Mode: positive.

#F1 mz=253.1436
strong (>30%): 71.0495 [C4H7O+ loss of C10H14O3] 81.0701 [C6H9+ loss of C8H12O4] 93.0701 [C7H9+ loss of C7H12O4] 95.0494 [C6H7O+ loss of C8H14O3] 95.0857 [C7H11+ loss of C7H10O4] 99.0442 [C5H7O2+ loss of C9H14O2] 105.0702 [C8H9+ loss of C6H12O4] 107.0857 [C8H11+ loss of C6H10O4] 109.0650 [C7H9O+ loss of C7H12O3] 119.0857 [C9H11+ loss of C5H10O4] 123.0805 133.1014 135.0806 147.0805 [C10H11O+ loss of C4H10O3] 147.1171 [C11H15+ loss of C3H6O4] 149.0964 175.1119 [C12H15O+ loss of C2H6O3] 189.1278 [C13H17O+ loss of CH2O2 + H2O] 207.1381 [C13H19O2+ loss of CH2O2] 217.1226 [C14H17O2+ loss of 2 H2O] 235.1333 [C14H19O3+ loss of H2O] 253.1430 [precursor]
Assignment: Ion formula C14H21O4+; adduct and structure open. This scan alone may not settle the call. RT = 2.5 min

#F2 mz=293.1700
strong (>30%): 71.0495 [C4H7O+] 81.0701 [C6H9+] 85.0650 [C5H9O+] 93.0700 [C7H9+] 95.0856 [C7H11+ loss of C8H15NaO4] 99.0442 [C5H7O2+ loss of C10H19NaO2] 107.0857 [C8H11+ loss of C7H15NaO4] 109.0650 [C7H9O+ loss of C8H17NaO3] 109.1014 [C8H13+ loss of C7H13NaO4] 119.0857 [C9H11+ loss of C6H15NaO4] 121.1013 123.0806 133.1013 135.1170 [C10H15+ loss of C5H11NaO4] 139.1120 [C9H15O+ loss of C6H11NaO3] 147.1171 [C11H15+ loss of C4H11NaO4] 153.0913 [C9H13O2+ loss of C6H13NaO2] 203.1279 [C10H19O4+ loss of C5H7Na] 241.1438 [C13H21O4+ loss of C2H5Na] 259.1541 293.1733 [precursor]
medium (5-30%): 149.0965
Assignment: Tentative composition C15H26NaO4+. May be an in-source fragment. RT = 2.4 min

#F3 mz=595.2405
strong (>30%): 151.0393 [C8H7O3+]
medium (5-30%): 123.0443 [C7H7O2+] 139.0392 [C7H7O3+] 145.0863 [C7H13O3+] 152.0425 169.0499 [C8H9O4+] 265.1435 [C15H21O4+] 313.0919 [C14H17O8+]
weak (<5%): 97.0286 [C5H5O2+] 111.0442 [C6H7O2+] 193.0861 [C11H13O3+] 247.1332 [C15H19O3+] 295.0805 [C14H15O7+]
Assignment: Tentative composition C29H39O13+. RT = 2.4 min

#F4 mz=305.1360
strong (>30%): 305.1360 [precursor]
medium (5-30%): 81.0702 [C6H9+] 93.0701 [C7H9+] 95.0856 [C7H11+] 99.0441 [C5H7O2+] 107.0856 [C8H11+ loss of C7H11NaO5] 123.0806 125.0963 259.1690 287.1642 288.1955
weak (<5%): 59.0497 [C3H7O+] 83.0493 [C5H7O+] 95.0493 [C6H7O+] 97.0649 [C6H9O+] 101.0600 [C5H9O2+] 109.0649 [C7H9O+ loss of C8H13NaO4] 109.1014 [C8H13+ loss of C7H9NaO5] 121.0649 [C8H9O+ loss of C7H13NaO4] 133.1013 135.0806 149.0964
Assignment: Ion C15H22NaO5+, likely [M+Na]+ of C15H22O5; structure open. RT = 2.4 min

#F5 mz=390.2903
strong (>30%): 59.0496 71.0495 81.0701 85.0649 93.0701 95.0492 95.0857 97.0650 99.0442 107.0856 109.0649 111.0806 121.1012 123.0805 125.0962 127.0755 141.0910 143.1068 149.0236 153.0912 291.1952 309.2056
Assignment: Small ions: 107.0856 C8H11+, 95.0857 C7H11+, 93.0701 C7H9+, 81.0701 C6H9+, 59.0496 C3H7O+. RT = 2.4 min

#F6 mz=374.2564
strong (>30%): 99.0442 [C5H7O2+] 109.0649 [C7H9O+] 125.0600 [C7H9O2+] 125.0963 153.0912 [C9H13O2+] 209.1175 293.1747 [C17H25O4+ loss of C2H11NO2] 311.1849 [C17H27O5+ loss of C2H9NO]
medium (5-30%): 95.0493 [C6H7O+] 95.0856 [C7H11+] 97.0650 [C6H9O+] 107.0857 [C8H11+] 111.0805 [C7H11O+] 123.0805 141.0913 [C8H13O2+] 151.0756 [C9H11O2+] 167.1069 [C10H15O2+] 169.0864 [C9H13O3+] 181.1226 [C11H17O2+ loss of C8H19NO4] 183.1021 [C10H15O3+ loss of C9H21NO3] 321.1697 329.1961 [C17H29O6+ loss of C2H7N]
Assignment: Ion C19H36NO6+, likely [M+NH4]+ of C19H32O6; structure open. RT = 2.3 min

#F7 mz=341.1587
strong (>30%): 169.0498 [C8H9O4+ loss of C7H17NaO3] 170.0576 [C8H10O4+•] 341.1573 [precursor]
medium (5-30%): 95.0492 [C6H7O+] 95.0857 [C7H11+] 97.0649 [C6H9O+] 99.0441 [C5H7O2+] 107.0857 [C8H11+] 109.0650 [C7H9O+] 111.0806 [C7H11O+] 123.0806 125.0599 [C7H9O2+] 125.0962 135.0806 139.0755 [C8H11O2+] 141.0548 [C7H9O3+] 149.0962 153.0913 [C9H13O2+ loss of C6H13NaO5] 167.0707 [C9H11O3+ loss of C6H15NaO4] 267.1566 [C13H24NaO4+ loss of C2H2O3] 289.1434 307.1536
Assignment: Tentative composition C15H26NaO7+. This ion alone may not settle the call. RT = 2.3 min

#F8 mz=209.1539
strong (>30%): 71.0495 [C4H7O+ loss of C9H14O] 93.0700 [C7H9+ loss of C6H12O2] 99.0442 [C5H7O2+ loss of C8H14] 99.0806 [C6H11O+ loss of C7H10O] 109.0650 [C7H9O+ loss of C6H12O] 109.1013 [C8H13+ loss of C5H8O2] 133.1013 145.1014 [C11H13+ loss of C2H8O2] 149.0600 153.0913 [C9H13O2+ loss of C4H8] 163.1120 [C11H15O+ loss of C2H6O] 191.1069
medium (5-30%): 81.0701 [C6H9+ loss of C7H12O2] 83.0494 [C5H7O+ loss of C8H14O] 105.0700 [C8H9+ loss of C5H12O2] 107.0857 [C8H11+ loss of C5H10O2] 111.0806 [C7H11O+ loss of C6H10O] 119.0858 [C9H11+ loss of C4H10O2] 121.0650 [C8H9O+ loss of C5H12O] 121.1013 127.0755 [C7H11O2+ loss of C6H10] 151.1119 [C10H15O+ loss of C3H6O]
Assignment: Ion C13H21O2+, likely [M+H]+ of C13H20O2; structure open. RT = 2.5 min

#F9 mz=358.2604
strong (>30%): 57.0341 [C3H5O+] 71.0495 [C4H7O+] 81.0702 [C6H9+] 93.0701 [C7H9+] 95.0493 [C6H7O+] 95.0857 [C7H11+] 97.0650 [C6H9O+] 99.0442 [C5H7O2+] 107.0857 [C8H11+] 109.0649 [C7H9O+] 111.0806 [C7H11O+] 123.0806 125.0599 [C7H9O2+] 125.0963 127.0756 [C7H11O2+] 135.0805 137.0600 [C8H9O2+] 137.0963 [C9H13O+] 153.0914 [C9H13O2+] 161.0601 [C10H9O2+ loss of C9H27NO3] 165.0914 [C10H13O2+ loss of C9H23NO3] 183.1016 [C10H15O3+ loss of C9H21NO2]
Assignment: Tentative composition C19H36NO5+. This scan alone may not settle the call. RT = 2.3 min

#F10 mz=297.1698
strong (>30%): 71.0495 [C4H7O+] 81.0701 [C6H9+] 93.0700 [C7H9+] 95.0856 [C7H11+] 99.0442 [C5H7O2+ loss of C11H18O3] 107.0857 [C8H11+ loss of C8H14O5] 109.0650 [C7H9O+ loss of C9H16O4] 111.0806 [C7H11O+ loss of C9H14O4] 121.1013 123.0806 125.0599 [C7H9O2+ loss of C9H16O3] 125.0962 133.1013 135.0806 149.0964 153.0912 [C9H13O2+ loss of C7H12O3] 175.1120 [C12H15O+ loss of C4H10O4] 193.1225 [C12H17O2+ loss of C4H8O3] 195.1018 [C11H15O3+ loss of C5H10O2] 261.1490 [C16H21O3+ loss of 2 H2O] 261.1851 279.1595 [C16H23O4+ loss of H2O]
Assignment: Ion C16H25O5+, likely [M+H]+ of C16H24O5; structure open. RT = 2.4 min

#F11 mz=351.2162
strong (>30%): 351.2155 [precursor]
medium (5-30%): 333.2044 [C20H29O4+ loss of H2O]
weak (<5%): 81.0701 [C6H9+] 85.0650 [C5H9O+] 93.0700 [C7H9+] 95.0492 [C6H7O+] 95.0857 [C7H11+] 99.0442 [C5H7O2+] 107.0856 [C8H11+] 109.0650 [C7H9O+] 109.1014 [C8H13+] 123.0807 125.0963 149.0967 155.1069 [C9H15O2+ loss of C11H16O3] 167.0688 207.1362 209.0788 235.0945 293.1360 333.1676 334.2074
Assignment: Ion formula C20H31O5+; adduct and structure open. This scan alone may not settle the call. RT = 2.4 min

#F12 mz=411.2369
strong (>30%): 71.0495 85.0649 93.0699 95.0493 95.0856 97.0650 99.0442 107.0857 109.0649 123.0806 125.0600 125.0962 127.0754 135.0806 137.0964 149.0964 153.0912 163.1118 165.0911 167.0705 209.1175 411.2360
Assignment: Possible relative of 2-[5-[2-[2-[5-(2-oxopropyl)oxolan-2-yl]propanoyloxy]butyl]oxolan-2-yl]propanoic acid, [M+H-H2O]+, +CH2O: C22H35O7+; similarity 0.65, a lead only. Ranked ion formulas (unconfirmed): C22H35O7+, score 0.50. Small ions: 107.0857 C8H11+, 95.0856 C7H11+, 93.0699 C7H9+. RT = 2.5 min

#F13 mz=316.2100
strong (>30%): 95.0493 [C6H7O+] 125.0963 141.0548 [C7H9O3+ loss of C9H21NO2] 149.0600 [C9H9O2+ loss of C7H21NO3] 281.1745 [C16H25O4+ loss of H2O + NH3]
medium (5-30%): 71.0495 [C4H7O+] 81.0701 [C6H9+] 93.0700 [C7H9+] 95.0856 [C7H11+] 97.0649 [C6H9O+] 99.0442 [C5H7O2+] 105.0336 [C7H5O+] 107.0492 [C7H7O+] 107.0857 [C8H11+] 109.0649 [C7H9O+] 109.1014 [C8H13+] 111.0806 [C7H11O+] 127.1120 [C8H15O+ loss of C8H15NO4] 133.1014 137.0963 [C9H13O+ loss of C7H17NO4] 150.0634 263.1641 [C16H23O3+ loss of 2 H2O + NH3]
Assignment: Ion C16H30NO5+, likely [M+NH4]+ of C16H26O5; structure open. RT = 2.4 min

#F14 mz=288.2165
strong (>30%): 99.0442 [C5H7O2+ loss of C10H23NO2] 207.1382 [C13H19O2+ loss of C2H11NO2] 225.1488 [C13H21O3+ loss of C2H9NO] 271.1176
medium (5-30%): 71.0495 [C4H7O+] 81.0701 [C6H9+] 95.0856 [C7H11+ loss of C8H19NO4] 100.0758 107.0856 [C8H11+ loss of C7H19NO4] 123.0805 125.0599 [C7H9O2+ loss of C8H21NO2] 125.0964 127.0755 [C7H11O2+ loss of C8H19NO2] 133.1014 137.0963 [C9H13O+ loss of C6H17NO3] 149.0964 189.1275 [C13H17O+ loss of C2H13NO3] 208.1419 210.1208 226.1525 270.1419 272.1208
Assignment: Ion C15H30NO4+, likely [M+NH4]+ of C15H26O4; structure open. RT = 2.3 min

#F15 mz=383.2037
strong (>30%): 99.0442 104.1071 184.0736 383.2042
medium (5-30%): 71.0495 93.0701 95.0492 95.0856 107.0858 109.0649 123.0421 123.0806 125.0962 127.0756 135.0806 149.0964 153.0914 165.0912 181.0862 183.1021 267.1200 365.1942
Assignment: Mass differences fit H2O to 365.1942. Small ions: 107.0858 C8H11+, 104.1071 C5H14NO+, 95.0856 C7H11+, 93.0701 C7H9+. Possible markers: 104.1071 (choline). RT = 2.5 min

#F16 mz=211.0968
strong (>30%): 105.0335 [C7H5O+ loss of C4H10O3] 149.0598 [C9H9O2+ loss of C2H6O2]
medium (5-30%): 106.0368 150.0631
Assignment: [M+H]+ of C11H14O4; a weak lead is 2-(2-Hydroxyethoxy)ethyl benzoate, O=C(OCCOCCO)c1ccccc1 or something close to it. Likely class: Benzene and substituted derivatives. RT = 2.4 min.
Chance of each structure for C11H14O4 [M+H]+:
2-(2-Hydroxyethoxy)ethyl benzoate, O=C(OCCOCCO)c1ccccc1 0.44
not listed 0.56

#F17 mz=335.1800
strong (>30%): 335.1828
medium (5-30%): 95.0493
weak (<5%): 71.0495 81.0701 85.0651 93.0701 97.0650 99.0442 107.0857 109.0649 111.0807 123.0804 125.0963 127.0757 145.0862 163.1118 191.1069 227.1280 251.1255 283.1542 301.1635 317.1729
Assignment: Small ions: 107.0857 C8H11+, 93.0701 C7H9+, 81.0701 C6H9+. RT = 2.3 min

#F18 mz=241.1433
strong (>30%): 121.1014 139.1120 [C9H15O+ loss of C4H6O3] 196.1334 203.1280 [C10H19O4+ loss of C3H2] 241.1437 [precursor]
medium (5-30%): 67.0547 [C5H7+ loss of C8H14O4] 69.0703 [C5H9+ loss of C8H12O4] 71.0495 [C4H7O+ loss of C9H14O3] 79.0545 [C6H7+ loss of C7H14O4] 81.0702 [C6H9+ loss of C7H12O4] 83.0494 [C5H7O+ loss of C8H14O3] 93.0700 [C7H9+ loss of C6H12O4] 95.0856 [C7H11+ loss of C6H10O4] 97.0650 [C6H9O+ loss of C7H12O3] 97.1013 [C7H13+ loss of C6H8O4] 99.0442 [C5H7O2+ loss of C8H14O2] 107.0857 [C8H11+ loss of C5H10O4] 123.1170 [C9H15+ loss of C4H6O4] 137.0963 [C9H13O+ loss of C4H8O3] 168.1386 205.1226 [C13H17O2+ loss of 2 H2O] 223.1335 [C13H19O3+ loss of H2O]
Assignment: Tentative composition C13H21O4+. RT = 2.4 min.
Chance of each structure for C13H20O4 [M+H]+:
bis(prop-2-enyl) heptanedioate, C=CCOC(=O)CCCCCC(=O)OCC=C 0.04
C#CCOC(=O)CCCCCCCCC(=O)O (in silico) 0.03
9-acetyloxynona-2,7-dienyl acetate, CC(=O)OCC=CCCCC=CCOC(C)=O 0.03
not listed 0.90

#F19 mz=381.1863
strong (>30%): 381.1877 [precursor]
medium (5-30%): 71.0495 [C4H7O+] 81.0702 [C6H9+] 93.0701 [C7H9+] 95.0493 [C6H7O+] 95.0857 [C7H11+] 97.0650 [C6H9O+] 99.0440 [C5H7O2+] 107.0493 [C7H7O+] 107.0858 [C8H11+] 109.0650 [C7H9O+] 123.0806 125.0601 [C7H9O2+] 125.0962 135.0806 149.0966 153.0914 [C9H13O2+] 165.0911 [C10H13O2+] 167.0699 [C9H11O3+] 265.1056 [C12H18NaO5+ loss of C6H12O2] 323.1834 363.1795 [C18H28NaO6+ loss of H2O]
Assignment: Ion C18H30NaO7+, likely [M+Na]+ of C18H30O7; structure open. RT = 2.3 min

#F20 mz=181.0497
strong (>30%): 181.0498 [precursor]
medium (5-30%): 65.0390 [C5H5+ loss of C4H4O4] 85.0286 [C4H5O2+ loss of C5H4O2] 121.1013 171.0655
weak (<5%): 67.0546 [C5H7+ loss of C4H2O4] 79.0545 [C6H7+ loss of C3H2O4] 82.0415 93.0700 [C7H9+ loss of C2O4] 95.0492 [C6H7O+ loss of C3H2O3] 97.0649 [C6H9O+ loss of C3O3] 107.0857 110.0364 [C6H6O2+•] 111.0445 [C6H7O2+ loss of C3H2O2] 121.0651 125.0599 [C7H9O2+ loss of C2O2] 135.0807 135.1170 138.0314 [C7H6O3+•] 142.0263 [C6H6O4+•] 153.0550 [C8H9O3+ loss of CO] 163.1120
Assignment: Tentatively Syringic acid, COc1cc(C(=O)O)cc(OC)c1O (C9H10O5, [M+H-H2O]+). RT = 2.3 min.
Chance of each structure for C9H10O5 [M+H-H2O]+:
Syringic acid, COc1cc(C(=O)O)cc(OC)c1O 0.56
3-Hydroxy-4,5-dimethoxybenzoic acid, COc1cc(C(=O)O)cc(O)c1OC 0.05
not listed 0.39

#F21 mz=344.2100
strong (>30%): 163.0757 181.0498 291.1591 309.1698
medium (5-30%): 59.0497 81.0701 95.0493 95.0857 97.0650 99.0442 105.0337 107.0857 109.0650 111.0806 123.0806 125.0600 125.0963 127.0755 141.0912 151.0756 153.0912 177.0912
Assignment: Small ions: 107.0857 C8H11+, 95.0857 C7H11+, 81.0701 C6H9+, 59.0497 C3H7O+. RT = 2.5 min

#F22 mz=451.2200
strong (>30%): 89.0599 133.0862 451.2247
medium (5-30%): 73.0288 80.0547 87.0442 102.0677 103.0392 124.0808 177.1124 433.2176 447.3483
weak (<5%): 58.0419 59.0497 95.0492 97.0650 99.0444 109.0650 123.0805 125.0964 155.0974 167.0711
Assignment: Ranked ion formulas (unconfirmed): C20H35O11+, score 0.12. Small ions: 103.0392 C4H7O3+, 89.0599 C4H9O2+, 87.0442 C4H7O2+, 73.0288 C3H5O2+, 59.0497 C3H7O+. Possible markers: 89.0599 (polyethylene glycol unit). RT = 2.3 min

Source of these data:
Organism or sample type: Homo sapiens
Instrument: Q Exactive
This injection: material: colostrum; time: day 3; extract: ethanol-water (9:1); method: C18 reverse phase, positive ESI, Q Exactive
